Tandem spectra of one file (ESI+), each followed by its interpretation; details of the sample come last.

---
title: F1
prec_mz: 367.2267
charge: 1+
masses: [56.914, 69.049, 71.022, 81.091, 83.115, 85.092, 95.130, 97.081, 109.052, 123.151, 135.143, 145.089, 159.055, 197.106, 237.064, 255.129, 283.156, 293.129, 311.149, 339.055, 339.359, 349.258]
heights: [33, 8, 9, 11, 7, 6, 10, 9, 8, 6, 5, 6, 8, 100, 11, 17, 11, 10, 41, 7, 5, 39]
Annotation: Composition C24H31O3+; not identified further. This scan alone may not settle the call. Some main peaks are unassigned, so the spectrum may be mixed. Elutes at 18.8 min.

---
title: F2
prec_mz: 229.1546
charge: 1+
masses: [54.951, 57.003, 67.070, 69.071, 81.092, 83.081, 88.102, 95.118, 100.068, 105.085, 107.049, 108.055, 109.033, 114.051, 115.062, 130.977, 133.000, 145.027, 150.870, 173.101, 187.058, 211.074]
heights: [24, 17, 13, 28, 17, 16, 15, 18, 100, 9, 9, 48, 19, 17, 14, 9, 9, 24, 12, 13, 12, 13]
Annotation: Ion formula probably C11H21N2O3+. This scan alone may not settle the call. Elutes at 18.9 min.

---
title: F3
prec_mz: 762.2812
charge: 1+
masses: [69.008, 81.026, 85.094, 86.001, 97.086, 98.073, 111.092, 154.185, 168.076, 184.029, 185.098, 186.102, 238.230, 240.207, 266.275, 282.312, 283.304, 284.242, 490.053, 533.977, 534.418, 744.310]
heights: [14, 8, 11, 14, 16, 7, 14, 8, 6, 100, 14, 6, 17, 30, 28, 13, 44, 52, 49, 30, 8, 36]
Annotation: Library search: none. No formula scored well. Elutes at 18.8 min.

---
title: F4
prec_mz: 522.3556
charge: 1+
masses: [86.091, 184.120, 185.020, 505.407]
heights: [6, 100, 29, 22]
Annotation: Composition C26H53NO7P+; not identified further. This scan alone may not settle the call. Some main peaks are unassigned, so the spectrum may be mixed. Elutes at 18.8 min.

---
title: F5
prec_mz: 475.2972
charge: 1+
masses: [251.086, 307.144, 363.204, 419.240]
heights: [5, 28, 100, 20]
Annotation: Composition C28H44O4P+; not identified further. This scan alone may not settle the call. Some main peaks are unassigned, so the spectrum may be mixed. Elutes at 18.8 min.

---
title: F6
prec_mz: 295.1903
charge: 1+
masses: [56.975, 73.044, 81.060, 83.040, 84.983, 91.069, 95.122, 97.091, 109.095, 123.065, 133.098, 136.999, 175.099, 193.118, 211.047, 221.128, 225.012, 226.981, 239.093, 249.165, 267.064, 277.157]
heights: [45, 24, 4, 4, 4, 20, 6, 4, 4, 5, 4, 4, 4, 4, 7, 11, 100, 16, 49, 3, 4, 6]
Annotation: Ion formula probably C17H27O4+. This ion alone may not settle the call. Some main peaks are unassigned, so the spectrum may be mixed. Elutes at 18.8 min.

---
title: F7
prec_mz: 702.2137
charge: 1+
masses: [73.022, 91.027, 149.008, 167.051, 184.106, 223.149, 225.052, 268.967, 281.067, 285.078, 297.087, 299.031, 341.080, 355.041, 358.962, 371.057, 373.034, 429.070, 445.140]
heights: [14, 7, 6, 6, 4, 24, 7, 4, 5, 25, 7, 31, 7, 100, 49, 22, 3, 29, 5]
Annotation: Likely siloxane background ion. This scan alone may not settle the call. Elutes at 18.8 min.

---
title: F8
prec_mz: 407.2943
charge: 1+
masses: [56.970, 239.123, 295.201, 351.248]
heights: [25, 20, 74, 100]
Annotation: Ion formula probably C28H39O2+. This scan alone may not settle the call. Some main peaks are unassigned, so the spectrum may be mixed. Elutes at 18.8 min.

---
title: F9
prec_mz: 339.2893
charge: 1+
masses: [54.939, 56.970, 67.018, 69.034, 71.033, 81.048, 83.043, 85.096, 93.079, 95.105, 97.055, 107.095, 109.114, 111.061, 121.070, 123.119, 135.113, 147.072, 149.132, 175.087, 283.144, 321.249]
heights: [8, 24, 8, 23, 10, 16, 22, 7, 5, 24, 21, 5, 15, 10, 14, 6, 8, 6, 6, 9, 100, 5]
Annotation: Ion formula probably C21H39O3+. Some main peaks are unassigned, so the spectrum may be mixed. Elutes at 18.9 min.

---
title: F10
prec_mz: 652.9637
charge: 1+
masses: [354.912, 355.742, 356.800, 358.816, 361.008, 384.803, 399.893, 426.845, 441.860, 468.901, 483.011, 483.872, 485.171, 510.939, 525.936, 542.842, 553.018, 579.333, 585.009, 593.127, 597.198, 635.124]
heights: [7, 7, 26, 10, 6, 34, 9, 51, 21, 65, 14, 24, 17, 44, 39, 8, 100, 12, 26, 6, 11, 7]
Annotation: Likely inorganic or metal-containing ion. Elutes at 18.8 min.

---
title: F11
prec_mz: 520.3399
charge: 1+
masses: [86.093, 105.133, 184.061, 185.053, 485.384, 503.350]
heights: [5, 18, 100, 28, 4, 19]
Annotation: Ion formula probably C26H51NO7P+. Elutes at 18.8 min.

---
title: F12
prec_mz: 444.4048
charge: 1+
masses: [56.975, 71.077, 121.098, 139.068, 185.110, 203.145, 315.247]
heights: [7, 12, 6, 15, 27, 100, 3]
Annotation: Ion formula probably C26H54NO4+. This ion alone may not settle the call. Elutes at 18.9 min.

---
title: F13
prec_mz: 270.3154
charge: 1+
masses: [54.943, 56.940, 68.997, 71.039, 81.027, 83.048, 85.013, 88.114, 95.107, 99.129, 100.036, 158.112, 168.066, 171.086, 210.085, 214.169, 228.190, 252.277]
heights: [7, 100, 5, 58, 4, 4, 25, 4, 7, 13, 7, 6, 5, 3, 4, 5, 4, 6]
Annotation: Ion formula probably C18H40N+. Some main peaks are unassigned, so the spectrum may be mixed. Elutes at 18.9 min.

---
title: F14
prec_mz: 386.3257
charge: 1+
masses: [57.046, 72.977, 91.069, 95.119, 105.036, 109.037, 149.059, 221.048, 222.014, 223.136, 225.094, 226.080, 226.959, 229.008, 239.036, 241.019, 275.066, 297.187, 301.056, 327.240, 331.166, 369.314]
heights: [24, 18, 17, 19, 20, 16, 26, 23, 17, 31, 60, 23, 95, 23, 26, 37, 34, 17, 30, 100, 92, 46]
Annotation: Ion formula probably C22H44NO4+. Some main peaks are unassigned, so the spectrum may be mixed. Elutes at 18.9 min.

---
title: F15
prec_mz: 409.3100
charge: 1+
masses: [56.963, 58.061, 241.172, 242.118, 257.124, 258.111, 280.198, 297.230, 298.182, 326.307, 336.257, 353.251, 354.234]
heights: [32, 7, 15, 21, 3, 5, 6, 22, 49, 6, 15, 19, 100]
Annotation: Composition C28H41O2+; not identified further. This scan alone may not settle the call. Some main peaks are unassigned, so the spectrum may be mixed. Elutes at 18.8 min.

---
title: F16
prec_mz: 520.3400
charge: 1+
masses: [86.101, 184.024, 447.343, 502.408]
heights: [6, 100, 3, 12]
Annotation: Ion formula probably C26H51NO7P+. Elutes at 18.8 min.

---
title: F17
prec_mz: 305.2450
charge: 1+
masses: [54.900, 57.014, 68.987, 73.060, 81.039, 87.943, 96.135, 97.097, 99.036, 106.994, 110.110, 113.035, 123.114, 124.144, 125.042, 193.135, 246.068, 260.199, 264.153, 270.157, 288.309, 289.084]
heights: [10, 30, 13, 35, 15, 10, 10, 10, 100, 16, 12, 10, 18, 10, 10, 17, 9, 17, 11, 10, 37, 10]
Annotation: Ion formula probably C18H34NaO2+. This ion alone may not settle the call. Some main peaks are unassigned, so the spectrum may be mixed. Elutes at 18.9 min.

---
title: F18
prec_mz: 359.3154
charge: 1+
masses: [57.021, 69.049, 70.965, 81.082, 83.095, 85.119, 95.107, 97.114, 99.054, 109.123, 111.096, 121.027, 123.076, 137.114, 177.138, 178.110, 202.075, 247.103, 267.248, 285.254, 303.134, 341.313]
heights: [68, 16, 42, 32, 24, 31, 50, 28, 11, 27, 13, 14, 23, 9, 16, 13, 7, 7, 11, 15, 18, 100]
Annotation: Composition C21H43O4+; not identified further. This scan alone may not settle the call. Some main peaks are unassigned, so the spectrum may be mixed. Elutes at 18.8 min.

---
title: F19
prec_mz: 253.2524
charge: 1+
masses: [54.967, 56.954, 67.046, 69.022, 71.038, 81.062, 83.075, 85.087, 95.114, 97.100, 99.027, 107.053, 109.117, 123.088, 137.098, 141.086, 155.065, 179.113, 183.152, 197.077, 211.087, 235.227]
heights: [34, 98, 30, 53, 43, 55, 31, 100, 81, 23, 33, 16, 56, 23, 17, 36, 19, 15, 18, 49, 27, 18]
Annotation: Composition C17H33O+; not identified further. This scan alone may not settle the call. Some main peaks are unassigned, so the spectrum may be mixed. Elutes at 18.8 min.

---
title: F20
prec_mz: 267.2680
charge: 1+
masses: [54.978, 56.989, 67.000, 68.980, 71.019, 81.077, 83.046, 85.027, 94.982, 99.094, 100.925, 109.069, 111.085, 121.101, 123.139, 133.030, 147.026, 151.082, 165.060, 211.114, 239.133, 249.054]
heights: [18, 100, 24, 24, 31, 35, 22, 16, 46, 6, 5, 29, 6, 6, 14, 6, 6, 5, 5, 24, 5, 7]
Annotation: Composition C18H35O+; not identified further. This scan alone may not settle the call. Some main peaks are unassigned, so the spectrum may be mixed. Elutes at 18.8 min.

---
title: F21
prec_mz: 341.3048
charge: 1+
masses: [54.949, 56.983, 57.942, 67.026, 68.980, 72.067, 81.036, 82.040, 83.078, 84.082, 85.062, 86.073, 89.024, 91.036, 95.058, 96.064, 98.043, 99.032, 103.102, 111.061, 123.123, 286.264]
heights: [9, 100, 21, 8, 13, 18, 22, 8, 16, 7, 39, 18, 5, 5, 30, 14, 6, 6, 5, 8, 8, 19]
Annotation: Composition C21H41O3+; not identified further. This scan alone may not settle the call. Some main peaks are unassigned, so the spectrum may be mixed. Elutes at 18.8 min.

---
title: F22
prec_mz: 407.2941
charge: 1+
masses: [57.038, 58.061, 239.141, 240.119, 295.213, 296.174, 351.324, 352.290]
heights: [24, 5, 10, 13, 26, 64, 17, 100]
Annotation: Ion formula probably C28H39O2+. This scan alone may not settle the call. Some main peaks are unassigned, so the spectrum may be mixed. Elutes at 18.8 min.

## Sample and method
Sample origin: Homo sapiens
MS platform: Orbitrap Eclipse
Study design: Lipidomics of NIST SRM 1950 reference plasma was used to test a capillary LC/nanoelectrospray method on an Orbitrap Tribrid instrument. MS/MS acquisition in the Orbitrap analyzer was compared with acquisition in the quadrupole linear ion trap (QLT), each in triplicate.
Sample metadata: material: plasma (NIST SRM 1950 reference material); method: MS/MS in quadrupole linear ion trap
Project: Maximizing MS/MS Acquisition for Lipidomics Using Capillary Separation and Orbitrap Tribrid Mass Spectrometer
